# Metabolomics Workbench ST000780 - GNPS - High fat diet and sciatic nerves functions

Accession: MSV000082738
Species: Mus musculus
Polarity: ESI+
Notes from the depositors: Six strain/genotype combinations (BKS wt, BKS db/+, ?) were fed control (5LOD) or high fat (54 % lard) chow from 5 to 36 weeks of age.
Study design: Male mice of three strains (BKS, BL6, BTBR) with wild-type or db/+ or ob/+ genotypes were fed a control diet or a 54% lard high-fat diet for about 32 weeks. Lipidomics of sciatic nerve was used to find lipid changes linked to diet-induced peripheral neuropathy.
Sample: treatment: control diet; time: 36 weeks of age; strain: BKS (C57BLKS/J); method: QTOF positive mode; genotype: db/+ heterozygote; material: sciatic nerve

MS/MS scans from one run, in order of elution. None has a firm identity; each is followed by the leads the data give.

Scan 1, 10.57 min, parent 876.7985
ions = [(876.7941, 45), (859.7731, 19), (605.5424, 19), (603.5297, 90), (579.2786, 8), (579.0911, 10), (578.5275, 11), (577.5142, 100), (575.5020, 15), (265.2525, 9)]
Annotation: Best ion formula, uncertain: C55H106NO6+. The call may need more than this one scan.

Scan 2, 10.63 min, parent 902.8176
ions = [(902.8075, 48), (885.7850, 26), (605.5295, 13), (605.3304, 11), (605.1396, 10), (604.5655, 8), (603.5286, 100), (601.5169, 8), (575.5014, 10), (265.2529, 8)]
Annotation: Composition C57H108NO6+; not identified further. This scan alone may not settle the call. Some main peaks are unassigned, so the spectrum may be mixed.

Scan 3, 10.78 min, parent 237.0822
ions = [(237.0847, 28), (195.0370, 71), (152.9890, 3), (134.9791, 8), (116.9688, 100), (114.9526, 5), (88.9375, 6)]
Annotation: Reads as calcium adduct ion (CaC8H21O3S+). (p = 0.93)

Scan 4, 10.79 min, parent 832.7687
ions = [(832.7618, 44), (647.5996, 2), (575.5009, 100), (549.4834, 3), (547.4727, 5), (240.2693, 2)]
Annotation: C53H102NO5+; most likely C53H98O5 as [M+NH4]+. No structure assigned. Class: Glycerolipids. (p = 0.87).
Peaks: m/z 575.5009 C37H67O4+; m/z 547.4727 C35H63O4+

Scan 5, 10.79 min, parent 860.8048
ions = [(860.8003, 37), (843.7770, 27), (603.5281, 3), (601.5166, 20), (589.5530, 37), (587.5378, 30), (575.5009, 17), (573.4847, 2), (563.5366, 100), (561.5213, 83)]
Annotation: Composition C55H106NO5+; not identified further. This scan alone may not settle the call.

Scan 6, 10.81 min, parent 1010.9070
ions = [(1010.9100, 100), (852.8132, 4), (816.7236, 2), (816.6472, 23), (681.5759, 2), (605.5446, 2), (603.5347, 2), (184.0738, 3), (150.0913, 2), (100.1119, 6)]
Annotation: Best ion formula, uncertain: C65H120NO6+.

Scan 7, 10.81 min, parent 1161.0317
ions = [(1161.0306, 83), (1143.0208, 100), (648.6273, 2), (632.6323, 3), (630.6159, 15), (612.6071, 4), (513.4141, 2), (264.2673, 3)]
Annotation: C72H138NO9+; most likely C72H137NO9 as [M+H]+. No structure assigned. (p = 0.76).
Peaks: m/z 1161.0306 C72H138NO9+ precursor; m/z 1143.0208 C72H136NO8+ (loss of H2O)

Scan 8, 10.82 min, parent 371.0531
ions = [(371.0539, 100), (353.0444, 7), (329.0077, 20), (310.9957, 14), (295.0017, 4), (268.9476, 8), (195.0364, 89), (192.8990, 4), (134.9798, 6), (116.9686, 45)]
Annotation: Likely metal adduct ion. (p = 0.78)

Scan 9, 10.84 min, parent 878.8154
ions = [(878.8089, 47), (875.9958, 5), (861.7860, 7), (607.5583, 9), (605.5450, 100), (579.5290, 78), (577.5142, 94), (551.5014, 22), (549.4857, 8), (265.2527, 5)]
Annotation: Composition C55H108NO6+; not identified further. This scan alone may not settle the call.

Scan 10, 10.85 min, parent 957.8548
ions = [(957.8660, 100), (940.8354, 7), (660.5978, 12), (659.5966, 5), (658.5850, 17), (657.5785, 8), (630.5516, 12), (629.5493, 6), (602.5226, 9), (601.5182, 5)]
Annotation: Best ion formula, uncertain: C60H113N2O6+. This ion alone may not settle the call. (p = 0.74).
Peaks: m/z 957.8660 C60H113N2O6+ precursor; m/z 940.8354 C60H110NO6+ (loss of NH3); m/z 660.5978 C42H78NO4+; m/z 657.5785 C38H77N2O6+; m/z 630.5516 C40H72NO4+

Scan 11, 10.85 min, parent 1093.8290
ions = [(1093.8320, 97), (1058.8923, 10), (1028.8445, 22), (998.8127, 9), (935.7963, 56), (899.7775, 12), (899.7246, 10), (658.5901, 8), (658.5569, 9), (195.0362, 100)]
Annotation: A weak lead: PC 58:11, C66H110NO8P, [M+NH4]+. (p = 0.66)

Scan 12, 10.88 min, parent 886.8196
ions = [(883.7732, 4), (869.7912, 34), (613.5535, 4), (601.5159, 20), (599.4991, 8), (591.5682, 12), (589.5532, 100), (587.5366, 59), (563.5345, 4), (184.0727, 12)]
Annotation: Best ion formula, uncertain: C57H108NO5+.

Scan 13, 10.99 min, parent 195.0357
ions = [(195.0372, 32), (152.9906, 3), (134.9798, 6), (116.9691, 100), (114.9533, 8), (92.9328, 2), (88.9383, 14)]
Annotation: Likely inorganic or metal-containing ion. (p = 0.80)

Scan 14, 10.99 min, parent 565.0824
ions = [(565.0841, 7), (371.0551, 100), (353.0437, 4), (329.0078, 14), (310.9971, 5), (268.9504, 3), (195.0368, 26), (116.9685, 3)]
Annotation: Ranked ion formulas (unconfirmed): C27H22N2O8PS+ (score 0.13, explains 100%).

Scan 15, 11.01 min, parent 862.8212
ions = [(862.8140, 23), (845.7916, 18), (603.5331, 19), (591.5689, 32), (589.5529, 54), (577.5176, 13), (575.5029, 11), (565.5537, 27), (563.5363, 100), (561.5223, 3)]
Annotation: Composition C55H108NO5+; not identified further.

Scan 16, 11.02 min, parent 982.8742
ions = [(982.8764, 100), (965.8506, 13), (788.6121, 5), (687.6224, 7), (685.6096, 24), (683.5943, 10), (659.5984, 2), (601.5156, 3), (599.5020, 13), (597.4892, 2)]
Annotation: Composition C63H116NO6+; not identified further. Class: Glycerolipids. (p = 0.99).
Peaks: m/z 982.8764 C63H116NO6+ precursor; m/z 965.8506 C63H113O6+ (loss of NH3); m/z 687.6224 C44H81NO4+•; m/z 683.5943 C45H79O4+; m/z 659.5984 C43H79O4+; m/z 599.5020 C39H67O4+; m/z 597.4892 C39H65O4+

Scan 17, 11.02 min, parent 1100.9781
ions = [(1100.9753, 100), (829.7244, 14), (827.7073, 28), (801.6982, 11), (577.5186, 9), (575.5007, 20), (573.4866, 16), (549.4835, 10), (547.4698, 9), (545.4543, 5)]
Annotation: Best ion formula, uncertain: C69H130NO8+.

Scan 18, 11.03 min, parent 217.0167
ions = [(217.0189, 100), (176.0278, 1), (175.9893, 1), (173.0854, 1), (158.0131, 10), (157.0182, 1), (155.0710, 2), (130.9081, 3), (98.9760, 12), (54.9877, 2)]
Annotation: Reads as iron adduct ion (FeC10H11NO+). (p = 0.55)

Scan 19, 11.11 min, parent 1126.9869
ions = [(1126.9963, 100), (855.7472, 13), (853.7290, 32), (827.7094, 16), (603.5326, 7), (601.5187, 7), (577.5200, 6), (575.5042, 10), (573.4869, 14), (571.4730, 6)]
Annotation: Best ion formula, uncertain: C71H132NO8+. Class: Glycerolipids. (p = 0.67).
Peaks: m/z 1126.9963 C71H132NO8+ precursor; m/z 855.7472 C55H99O6+; m/z 853.7290 C55H97O6+; m/z 827.7094 C53H95O6+

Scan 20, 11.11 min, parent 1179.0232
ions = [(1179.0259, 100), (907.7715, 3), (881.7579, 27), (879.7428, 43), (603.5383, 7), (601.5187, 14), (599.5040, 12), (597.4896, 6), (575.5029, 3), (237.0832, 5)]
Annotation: Best ion formula, uncertain: C75H136NO8+. (p = 0.66).
Peaks: m/z 1179.0259 C75H136NO8+ precursor; m/z 907.7715 C59H103O6+; m/z 881.7579 C57H101O6+; m/z 879.7428 C57H99O6+
Possible structures for C75H132O8 [M+NH4]+ (probability): CCC=CCC=CCC=CCCCCCCCC(=O)OC(COC(=O)CCCCCCCC=CCC=CCCCCC)COC(=O)CCCCCC(CCCCCCCCCCC)OC(=O)CCCCCCCC=CCCCCCCCC (in silico) (0.11); something else (0.89)

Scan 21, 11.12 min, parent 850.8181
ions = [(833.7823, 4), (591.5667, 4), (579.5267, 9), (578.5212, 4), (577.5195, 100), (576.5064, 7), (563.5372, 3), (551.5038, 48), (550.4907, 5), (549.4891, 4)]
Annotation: Best ion formula, uncertain: C54H108NO5+.

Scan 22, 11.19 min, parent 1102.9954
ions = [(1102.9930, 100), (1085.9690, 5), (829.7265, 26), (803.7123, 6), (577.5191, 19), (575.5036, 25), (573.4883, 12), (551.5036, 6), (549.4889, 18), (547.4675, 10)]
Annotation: Best ion formula, uncertain: C69H132NO8+.

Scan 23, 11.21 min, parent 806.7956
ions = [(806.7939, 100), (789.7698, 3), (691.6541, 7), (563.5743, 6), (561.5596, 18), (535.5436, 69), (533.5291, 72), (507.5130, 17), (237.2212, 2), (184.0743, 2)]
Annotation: Best ion formula, uncertain: C52H104NO4+. (p = 0.62).
Peaks: m/z 806.7939 C52H104NO4+ precursor; m/z 789.7698 C52H101O4+ (loss of NH3); m/z 563.5743 C38H75O2+; m/z 561.5596 C38H73O2+; m/z 535.5436 C36H71O2+; m/z 533.5291 C36H69O2+; m/z 507.5130 C34H67O2+

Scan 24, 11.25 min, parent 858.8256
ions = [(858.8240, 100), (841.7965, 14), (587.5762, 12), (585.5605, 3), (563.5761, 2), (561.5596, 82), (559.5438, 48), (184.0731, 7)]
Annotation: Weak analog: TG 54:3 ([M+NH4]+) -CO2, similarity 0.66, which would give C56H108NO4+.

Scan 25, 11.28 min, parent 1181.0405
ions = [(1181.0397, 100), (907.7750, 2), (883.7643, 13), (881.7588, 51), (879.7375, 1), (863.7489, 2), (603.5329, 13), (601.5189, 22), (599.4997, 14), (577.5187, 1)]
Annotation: Best ion formula, uncertain: C75H138NO8+.

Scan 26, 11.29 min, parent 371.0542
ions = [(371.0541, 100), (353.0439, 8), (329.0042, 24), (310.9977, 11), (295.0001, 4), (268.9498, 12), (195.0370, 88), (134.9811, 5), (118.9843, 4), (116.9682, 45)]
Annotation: Likely metal adduct ion. (p = 0.78)

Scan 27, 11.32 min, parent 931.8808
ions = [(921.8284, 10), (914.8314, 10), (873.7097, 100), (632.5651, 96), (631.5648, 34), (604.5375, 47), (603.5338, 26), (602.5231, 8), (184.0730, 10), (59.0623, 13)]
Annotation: Composition C59H115N2O5+; not identified further. This ion alone may not settle the call.

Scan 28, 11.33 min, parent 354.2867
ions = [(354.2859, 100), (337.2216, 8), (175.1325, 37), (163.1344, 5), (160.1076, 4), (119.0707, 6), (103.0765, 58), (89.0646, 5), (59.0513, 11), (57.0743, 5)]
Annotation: Fragments with one fitting formula: 160.1076 C6H14N3O2+, 119.0707 C5H11O3+, 103.0765 C5H11O2+.

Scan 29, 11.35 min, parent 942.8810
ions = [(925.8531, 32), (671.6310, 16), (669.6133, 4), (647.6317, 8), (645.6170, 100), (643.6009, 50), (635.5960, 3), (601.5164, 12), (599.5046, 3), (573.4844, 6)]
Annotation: Best ion formula, uncertain: C61H116NO5+.
Peaks: m/z 671.6310 C45H83O3+; m/z 647.6317 C43H83O3+; m/z 645.6170 C43H81O3+; m/z 643.6009 C43H79O3+; m/z 601.5164 C39H69O4+

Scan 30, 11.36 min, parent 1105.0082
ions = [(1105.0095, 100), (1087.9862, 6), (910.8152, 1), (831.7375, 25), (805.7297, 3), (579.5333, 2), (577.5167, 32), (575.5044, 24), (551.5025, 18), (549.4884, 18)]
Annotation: Composition C69H134NO8+; not identified further.
